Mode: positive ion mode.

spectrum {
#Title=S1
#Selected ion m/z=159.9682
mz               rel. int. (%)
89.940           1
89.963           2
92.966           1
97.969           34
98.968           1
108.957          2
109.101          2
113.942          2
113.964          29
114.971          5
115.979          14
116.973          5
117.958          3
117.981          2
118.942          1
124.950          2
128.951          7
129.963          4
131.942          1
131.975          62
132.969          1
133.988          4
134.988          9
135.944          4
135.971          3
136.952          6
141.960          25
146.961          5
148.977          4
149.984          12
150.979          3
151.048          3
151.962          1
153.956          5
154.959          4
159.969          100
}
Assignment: Reads as inorganic or metal-containing ion. (p = 0.80). RT 5.2 min.

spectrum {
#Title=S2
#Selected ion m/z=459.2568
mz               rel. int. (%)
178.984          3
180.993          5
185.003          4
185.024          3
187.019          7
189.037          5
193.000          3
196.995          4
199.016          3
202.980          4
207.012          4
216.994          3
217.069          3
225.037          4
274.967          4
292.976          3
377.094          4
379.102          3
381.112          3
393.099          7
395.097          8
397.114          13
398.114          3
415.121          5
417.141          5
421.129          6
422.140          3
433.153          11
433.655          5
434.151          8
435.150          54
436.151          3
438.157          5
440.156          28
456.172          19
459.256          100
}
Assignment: Ion formula probably C21H40NaO9+. Another ion of the same compound would help confirm this. RT 5.4 min.

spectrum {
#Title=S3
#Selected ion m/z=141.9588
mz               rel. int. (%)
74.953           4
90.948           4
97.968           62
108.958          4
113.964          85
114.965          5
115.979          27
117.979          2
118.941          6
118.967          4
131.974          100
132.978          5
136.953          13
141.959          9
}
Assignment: Reads as inorganic or metal-containing ion. (p = 0.80). RT 5.3 min.

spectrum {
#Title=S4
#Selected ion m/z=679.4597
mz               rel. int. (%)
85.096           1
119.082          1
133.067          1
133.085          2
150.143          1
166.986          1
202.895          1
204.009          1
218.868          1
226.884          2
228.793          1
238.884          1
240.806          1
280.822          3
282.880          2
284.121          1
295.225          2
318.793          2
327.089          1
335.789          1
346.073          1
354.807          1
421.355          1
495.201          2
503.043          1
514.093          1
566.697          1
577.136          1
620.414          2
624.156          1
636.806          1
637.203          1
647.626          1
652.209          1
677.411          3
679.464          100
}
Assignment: Ion formula probably C33H68NaO12+. Another ion of the same compound would help confirm this. RT 5.3 min.

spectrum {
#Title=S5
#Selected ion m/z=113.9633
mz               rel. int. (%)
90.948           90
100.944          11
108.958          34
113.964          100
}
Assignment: Reads as iron adduct ion (FeC2H4NO+). This scan alone may not settle the call. (p = 0.92). RT 5.2 min.

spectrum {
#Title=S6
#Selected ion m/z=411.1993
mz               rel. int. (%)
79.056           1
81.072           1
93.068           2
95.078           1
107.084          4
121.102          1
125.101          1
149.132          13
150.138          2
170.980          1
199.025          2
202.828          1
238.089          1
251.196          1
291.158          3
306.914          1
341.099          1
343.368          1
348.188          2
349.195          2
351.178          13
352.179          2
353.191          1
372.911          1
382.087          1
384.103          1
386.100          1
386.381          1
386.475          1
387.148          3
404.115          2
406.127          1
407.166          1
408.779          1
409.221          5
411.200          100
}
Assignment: Ion formula probably C19H32NaO8+. This scan alone may not settle the call. (p = 0.82). RT 5.3 min.
Peaks: 121.102: C9H13+ | 149.132: C11H17+ | 291.158: C17H23O4+ | 351.178: C17H28NaO6+ | 353.191: C17H30NaO6+ | 411.200: C19H32NaO8+ (precursor)

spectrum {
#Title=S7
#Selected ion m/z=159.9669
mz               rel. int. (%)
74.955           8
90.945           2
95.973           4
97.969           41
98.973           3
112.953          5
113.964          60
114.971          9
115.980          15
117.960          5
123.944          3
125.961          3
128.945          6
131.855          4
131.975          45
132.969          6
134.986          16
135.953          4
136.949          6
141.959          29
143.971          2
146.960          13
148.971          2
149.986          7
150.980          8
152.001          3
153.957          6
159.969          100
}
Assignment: Reads as inorganic or metal-containing ion. (p = 0.80). RT 5.2 min.

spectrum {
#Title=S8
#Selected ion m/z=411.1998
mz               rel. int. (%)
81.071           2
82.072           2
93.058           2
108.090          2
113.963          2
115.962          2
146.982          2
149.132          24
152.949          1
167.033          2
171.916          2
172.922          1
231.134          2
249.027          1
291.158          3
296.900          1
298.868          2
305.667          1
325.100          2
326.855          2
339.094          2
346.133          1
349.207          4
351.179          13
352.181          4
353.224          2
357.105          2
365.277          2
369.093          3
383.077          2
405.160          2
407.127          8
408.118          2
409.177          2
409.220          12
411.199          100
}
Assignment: Ion formula probably C19H32NaO8+. This scan alone may not settle the call. (p = 0.82). RT 5.2 min.
Peaks: 149.132: C11H17+ | 167.033: C8H7O4+ | 231.134: C13H20NaO2+ | 411.199: C19H32NaO8+ (precursor)

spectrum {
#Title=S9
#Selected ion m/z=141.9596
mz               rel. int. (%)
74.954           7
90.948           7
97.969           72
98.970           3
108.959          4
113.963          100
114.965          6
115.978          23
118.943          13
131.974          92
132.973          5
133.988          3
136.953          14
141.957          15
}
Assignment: Reads as inorganic or metal-containing ion. (p = 0.80). RT 5.3 min.

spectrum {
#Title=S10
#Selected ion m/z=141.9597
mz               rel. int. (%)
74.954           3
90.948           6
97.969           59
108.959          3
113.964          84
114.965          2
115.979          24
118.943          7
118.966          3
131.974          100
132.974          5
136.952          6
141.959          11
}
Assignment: Reads as inorganic or metal-containing ion. (p = 0.80). RT 5.4 min.

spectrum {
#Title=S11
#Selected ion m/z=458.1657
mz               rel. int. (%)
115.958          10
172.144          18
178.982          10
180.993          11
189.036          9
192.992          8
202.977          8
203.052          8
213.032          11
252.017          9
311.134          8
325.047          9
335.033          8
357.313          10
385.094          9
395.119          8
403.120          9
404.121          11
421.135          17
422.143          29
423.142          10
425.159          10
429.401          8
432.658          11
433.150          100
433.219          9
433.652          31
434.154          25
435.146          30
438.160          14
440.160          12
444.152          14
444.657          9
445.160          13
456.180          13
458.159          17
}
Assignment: Neutral losses: HF to 438.160, 2 H2O to 422.143. RT 5.4 min.

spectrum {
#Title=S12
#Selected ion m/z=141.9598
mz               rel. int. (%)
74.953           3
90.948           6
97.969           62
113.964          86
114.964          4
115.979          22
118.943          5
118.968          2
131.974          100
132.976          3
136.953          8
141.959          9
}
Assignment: Reads as inorganic or metal-containing ion. (p = 0.80). RT 5.3 min.

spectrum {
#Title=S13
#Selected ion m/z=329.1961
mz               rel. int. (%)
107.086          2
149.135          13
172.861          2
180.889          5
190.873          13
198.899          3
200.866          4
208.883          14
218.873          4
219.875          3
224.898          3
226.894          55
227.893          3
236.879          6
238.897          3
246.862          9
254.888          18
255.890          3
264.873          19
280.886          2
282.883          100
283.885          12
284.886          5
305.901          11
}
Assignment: Ion formula probably C17H29O6+. This scan alone may not settle the call. Much of the strong signal is not assigned to this ion. RT 5.2 min.

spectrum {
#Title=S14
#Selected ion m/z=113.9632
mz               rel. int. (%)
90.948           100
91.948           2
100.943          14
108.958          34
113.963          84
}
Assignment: Reads as iron adduct ion (FeC2H4NO+). This scan alone may not settle the call. (p = 0.94). RT 5.2 min.

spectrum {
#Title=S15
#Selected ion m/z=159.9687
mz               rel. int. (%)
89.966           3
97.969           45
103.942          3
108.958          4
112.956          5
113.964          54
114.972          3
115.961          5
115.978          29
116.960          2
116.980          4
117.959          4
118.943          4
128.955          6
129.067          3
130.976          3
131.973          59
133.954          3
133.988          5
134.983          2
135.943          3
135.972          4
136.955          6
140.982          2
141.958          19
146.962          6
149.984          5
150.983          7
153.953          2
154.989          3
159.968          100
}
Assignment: Reads as inorganic or metal-containing ion. (p = 0.80). RT 5.2 min.

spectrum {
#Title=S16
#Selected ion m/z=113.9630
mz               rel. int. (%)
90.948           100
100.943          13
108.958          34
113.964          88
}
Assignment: Reads as inorganic or metal-containing ion. (p = 0.80). RT 5.2 min.

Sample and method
Species: Homo sapiens
Instrument: maXis
Preparation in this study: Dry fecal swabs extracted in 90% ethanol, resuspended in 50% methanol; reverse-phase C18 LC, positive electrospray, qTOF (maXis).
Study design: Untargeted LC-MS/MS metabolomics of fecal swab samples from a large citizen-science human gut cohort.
Material: feces
Extract: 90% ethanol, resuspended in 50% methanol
Title: AmericanGut3K dataset
Tags: Fecal
